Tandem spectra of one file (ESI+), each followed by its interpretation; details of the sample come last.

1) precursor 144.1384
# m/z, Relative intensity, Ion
57.0704, 1550, C4H9+ (loss of C4H9NO)
71.0495, 165, C4H7O+ (loss of C4H11N)
74.0604, 1132, C3H8NO+ (loss of C5H10)
88.0759, 3672, C4H10NO+ (loss of C4H8)
98.0603, 149, 
100.0758, 148, C5H10NO+ (loss of C3H8)
102.0915, 1225, C5H12NO+ (loss of C3H6)
103.0543, 205, 
144.1385, 10000, C8H18NO+ precursor
ID: Tentative composition C8H18NO+. The call may need more than this one scan. Confidence 0.61. RT = 222 s.
Chance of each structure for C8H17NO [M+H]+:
Octanamide, CCCCCCCC(N)=O: 26%
something else: 74%

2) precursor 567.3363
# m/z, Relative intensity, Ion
70.0655, 3940, C4H8N+
72.0812, 817, C4H10N+
84.0810, 759, C5H10N+
86.0966, 1377, C5H12N+
116.0707, 936, C5H10NO2+
120.0809, 794, C8H10N+
151.0479, 470, C5H8N2NaO2+
152.0319, 468, C5H7NNaO3+
169.0586, 755, C5H10N2NaO3+
169.1336, 638, C9H17N2O+
197.1286, 817, C10H17N2O2+
278.1368, 569, C13H21NNaO4+
295.1633, 10000, C13H24N2NaO4+
325.1193, 485, 
ID: Tentatively N-octanoylglutamine, CCCCCCCC(=O)NC(CCC(N)=O)C(=O)O (C13H24N2O4, [2M+Na]+). Class: Carboxylic acids and derivatives. This ion alone may not settle the call. Confidence 0.60. RT = 222 s

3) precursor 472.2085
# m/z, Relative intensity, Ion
70.0655, 3105, C4H8N+
72.0812, 603, C4H10N+
84.0811, 789, C5H10N+
86.0966, 2466, C5H12N+
116.0708, 436, C5H10NO2+
120.0810, 892, C8H10N+
121.0284, 431, C7H5O2+
254.0818, 519, C15H12NO3+
293.0920, 1127, C17H13N2O3+ (loss of C7H17NO4)
311.1030, 10000, C17H15N2O4+ (loss of C7H15NO3)
323.1034, 799, C18H15N2O4+ (loss of C6H15NO3)
341.1136, 6392, C18H17N2O5+ (loss of C6H13NO2)
454.2058, 668, 
472.2086, 4287, C24H30N3O7+ precursor
ID: Tentative composition C24H30N3O7+. Confidence 0.53. RT = 223 s

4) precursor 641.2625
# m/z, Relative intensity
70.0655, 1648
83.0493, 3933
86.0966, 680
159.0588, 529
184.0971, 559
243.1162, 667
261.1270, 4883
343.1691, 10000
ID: By mass alone: 86.0966 C5H12N+, 83.0493 C5H7O+, 70.0655 C4H8N+. Commonly read as 70.0655 (proline immonium), though other structures fit. RT = 224 s

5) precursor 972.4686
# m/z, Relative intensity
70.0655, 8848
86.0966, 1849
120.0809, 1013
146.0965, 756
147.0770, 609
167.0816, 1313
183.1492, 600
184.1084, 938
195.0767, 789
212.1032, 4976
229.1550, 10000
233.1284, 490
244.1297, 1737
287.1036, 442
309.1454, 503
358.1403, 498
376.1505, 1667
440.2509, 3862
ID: By mass alone: 167.0816 C8H11N2O2+, 147.0770 C5H11N2O3+, 146.0965 C10H12N+, 120.0809 C8H10N+, 86.0966 C5H12N+, 70.0655 C4H8N+. Commonly read as 86.0966 (leucine or isoleucine immonium), 70.0655 (proline immonium), though other structures fit. RT = 229 s

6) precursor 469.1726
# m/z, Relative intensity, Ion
70.0655, 2408, C4H8N+
84.0808, 674, C5H10N+
86.0966, 1141, C5H12N+
110.0714, 8511, C5H8N3+
116.0707, 573, C5H10NO2+
120.0807, 648, C8H10N+
129.1021, 467, C6H13N2O+
156.0770, 10000, C6H10N3O2+
166.0616, 533, C7H8N3O2+
182.0561, 1443, C7H8N3O3+
226.0501, 978, C13H8NO3+
242.1178, 697, C15H16NO2+
267.1453, 1290, C12H19N4O3+
268.0980, 563, C16H14NO3+
286.1075, 4326, C16H16NO4+ (loss of C7H9N3O3)
296.0910, 455, 
314.1031, 649, C17H16NO5+ (loss of C6H9N3O2)
389.1619, 507, C22H21N4O3+ (loss of CH4O4)
425.1819, 1301, C22H25N4O5+ (loss of CO2)
469.1757, 568, C23H25N4O7+ precursor
ID: Tentative composition C23H25N4O7+. Confidence 0.79. RT = 230 s

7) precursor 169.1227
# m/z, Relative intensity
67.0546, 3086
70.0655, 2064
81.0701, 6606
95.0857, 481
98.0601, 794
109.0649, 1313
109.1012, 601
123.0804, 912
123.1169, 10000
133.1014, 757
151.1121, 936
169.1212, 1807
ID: Neutral losses: CH2O2 to 123.1169. By mass alone: 151.1121 C10H15O+, 123.1169 C9H15+, 123.0804 C8H11O+, 109.1012 C8H13+, 109.0649 C7H9O+, 98.0601 C5H8NO+, 81.0701 C6H9+, 67.0546 C5H7+. RT = 233 s

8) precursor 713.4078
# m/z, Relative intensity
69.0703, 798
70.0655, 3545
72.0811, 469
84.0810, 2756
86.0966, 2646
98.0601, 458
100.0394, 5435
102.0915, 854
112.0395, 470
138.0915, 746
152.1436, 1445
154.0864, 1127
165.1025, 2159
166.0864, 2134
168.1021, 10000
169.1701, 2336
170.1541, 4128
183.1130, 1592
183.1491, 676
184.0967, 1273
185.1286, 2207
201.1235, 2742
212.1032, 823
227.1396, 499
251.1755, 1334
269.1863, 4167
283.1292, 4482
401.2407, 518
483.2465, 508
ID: By mass alone: 170.1541 C10H20NO+, 169.1701 C10H21N2+, 168.1021 C9H14NO2+, 165.1025 C9H13N2O+, 154.0864 C8H12NO2+, 152.1436 C10H18N+, 138.0915 C8H12NO+, 102.0915 C5H12NO+, 100.0394 C4H6NO2+, 86.0966 C5H12N+, 84.0810 C5H10N+, 70.0655 C4H8N+, 69.0703 C5H9+. Commonly read as 86.0966 (leucine or isoleucine immonium), 84.0810 (lysine or pipecolate immonium), 70.0655 (proline immonium), though other structures fit. Formula candidates: C33H57N6O11+ (score 0.23, explains 100%). RT = 237 s

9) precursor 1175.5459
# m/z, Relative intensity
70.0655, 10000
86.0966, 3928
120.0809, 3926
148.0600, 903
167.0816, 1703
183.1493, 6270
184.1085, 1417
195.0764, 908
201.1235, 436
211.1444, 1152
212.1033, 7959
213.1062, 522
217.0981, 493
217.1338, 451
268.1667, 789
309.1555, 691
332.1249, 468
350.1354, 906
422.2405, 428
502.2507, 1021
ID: By mass alone: 167.0816 C8H11N2O2+, 120.0809 C8H10N+, 86.0966 C5H12N+, 70.0655 C4H8N+. Commonly read as 120.0809 (phenylalanine immonium), 86.0966 (leucine or isoleucine immonium), 70.0655 (proline immonium), though other structures fit. RT = 241 s

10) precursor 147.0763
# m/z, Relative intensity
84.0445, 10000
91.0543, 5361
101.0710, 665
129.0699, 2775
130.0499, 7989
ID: Neutral losses: NH3 to 130.0499. By mass alone: 130.0499 C5H8NO3+, 101.0710 C4H9N2O+, 84.0445 C4H6NO+. Commonly read as 84.0445 (glutamate or glutamine fragment), though other structures fit. RT = 249 s

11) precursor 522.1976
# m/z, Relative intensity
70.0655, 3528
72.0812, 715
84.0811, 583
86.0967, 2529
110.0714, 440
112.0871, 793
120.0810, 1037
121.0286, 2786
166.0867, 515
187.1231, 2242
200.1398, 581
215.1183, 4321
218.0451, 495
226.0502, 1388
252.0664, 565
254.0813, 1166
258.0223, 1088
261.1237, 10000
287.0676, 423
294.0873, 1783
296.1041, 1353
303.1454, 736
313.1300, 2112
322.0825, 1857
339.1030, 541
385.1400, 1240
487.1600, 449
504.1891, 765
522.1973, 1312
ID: By mass alone: 166.0867 C9H12NO2+, 120.0810 C8H10N+, 112.0871 C5H10N3+, 86.0967 C5H12N+, 84.0811 C5H10N+, 72.0812 C4H10N+, 70.0655 C4H8N+. Commonly read as 86.0967 (leucine or isoleucine immonium), 70.0655 (proline immonium), though other structures fit. RT = 249 s

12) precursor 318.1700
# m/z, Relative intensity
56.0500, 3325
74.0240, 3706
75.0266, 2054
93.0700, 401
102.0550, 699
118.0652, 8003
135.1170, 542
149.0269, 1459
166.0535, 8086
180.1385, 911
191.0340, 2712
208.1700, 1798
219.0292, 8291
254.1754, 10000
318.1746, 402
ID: Tentative composition C18H24NO4+. RT = 252 s

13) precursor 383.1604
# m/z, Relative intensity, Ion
84.0810, 1285, C5H10N+
184.0633, 533, 
211.0756, 2581, C14H11O2+ (loss of C7H12N2O3)
251.0811, 403, C15H11N2O2+ (loss of C6H12O3)
252.0661, 631, C15H10NO3+ (loss of C6H13NO2)
254.0813, 3308, C15H12NO3+ (loss of C6H11NO2)
268.0841, 954, 
269.0924, 1070, C15H13N2O3+ (loss of C6H10O2)
270.0755, 437, C15H12NO4+ (loss of C6H11NO)
280.0835, 623, 
294.1487, 1219, C19H20NO2+ (loss of C2H3NO3)
308.1276, 403, C19H18NO3+ (loss of C2H5NO2)
320.1254, 593, 
321.1615, 446, 
322.1456, 435, 
337.1550, 10000, C20H21N2O3+ (loss of CH2O2)
339.1706, 2732, C20H23N2O3+ (loss of CO2)
355.1081, 5645, 
365.0926, 732, 
365.1500, 880, C21H21N2O4+ (loss of H2O)
383.1619, 1851, C21H23N2O5+ precursor
ID: Ion C21H23N2O5+, likely [M+H]+ of C21H22N2O5; structure open. Confidence 0.72. RT = 254 s

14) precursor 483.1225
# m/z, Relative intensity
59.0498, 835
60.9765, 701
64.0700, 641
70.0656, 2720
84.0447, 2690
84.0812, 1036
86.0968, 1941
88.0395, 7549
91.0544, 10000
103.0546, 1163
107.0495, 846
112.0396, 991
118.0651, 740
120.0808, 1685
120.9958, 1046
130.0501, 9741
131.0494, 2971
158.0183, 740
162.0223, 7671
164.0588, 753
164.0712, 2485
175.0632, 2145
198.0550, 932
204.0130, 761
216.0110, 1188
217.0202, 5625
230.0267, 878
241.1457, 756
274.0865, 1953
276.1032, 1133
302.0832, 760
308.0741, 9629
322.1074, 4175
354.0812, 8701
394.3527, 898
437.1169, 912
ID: By mass alone: 130.0501 C5H8NO3+, 120.0808 C8H10N+, 118.0651 C8H8N+, 112.0396 C5H6NO2+, 107.0495 C7H7O+, 103.0546 C8H7+, 91.0544 C7H7+, 88.0395 C3H6NO2+, 86.0968 C5H12N+, 84.0812 C5H10N+, 84.0447 C4H6NO+, 70.0656 C4H8N+. Commonly read as 120.0808 (phenylalanine immonium), 91.0544 (benzyl or tropylium), 86.0968 (leucine or isoleucine immonium), though other structures fit. Formula candidates: C16H27N4O9S2+ (score 0.13, explains 100%). RT = 270 s

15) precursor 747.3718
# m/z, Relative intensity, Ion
70.0655, 9683, C4H8N+
72.0812, 649, C4H10N+
86.0968, 405, C5H12N+
98.0966, 3459, C6H12N+
116.0708, 3726, C5H10NO2+
120.0809, 3594, C8H10N+
141.1023, 1609, C7H13N2O+
146.0965, 1407, C10H12N+
169.0974, 2469, C8H13N2O2+
217.1340, 10000, C13H17N2O+
229.1551, 728, C11H21N2O3+
245.1289, 8159, C14H17N2O2+
245.1653, 5337, C15H21N2O+
263.1394, 2140, C14H19N2O3+
273.1600, 2487, C16H21N2O2+
288.1713, 446, C16H22N3O2+
316.1660, 1043, C17H22N3O3+
344.1977, 1876, C19H26N3O3+
360.1924, 3613, C19H26N3O4+
431.2298, 635, C22H31N4O5+
ID: Tentative composition C39H51N6O9+. Confidence 0.87. RT = 271 s

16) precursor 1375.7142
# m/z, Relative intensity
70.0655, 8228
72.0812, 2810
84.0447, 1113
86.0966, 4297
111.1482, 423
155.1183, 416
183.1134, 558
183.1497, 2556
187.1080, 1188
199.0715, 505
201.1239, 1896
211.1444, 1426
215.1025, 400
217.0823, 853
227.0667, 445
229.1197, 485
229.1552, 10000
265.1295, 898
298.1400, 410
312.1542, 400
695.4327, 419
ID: By mass alone: 86.0966 C5H12N+, 84.0447 C4H6NO+, 72.0812 C4H10N+, 70.0655 C4H8N+. Commonly read as 86.0966 (leucine or isoleucine immonium), 70.0655 (proline immonium), though other structures fit. RT = 271 s

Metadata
Species named by the depositors: Bacteria
Acquired on: Q Exactive
Preparation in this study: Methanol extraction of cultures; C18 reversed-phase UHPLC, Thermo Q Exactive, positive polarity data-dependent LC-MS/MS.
Strain: JB182
Study: Cheese culture extracts 20190516
Repository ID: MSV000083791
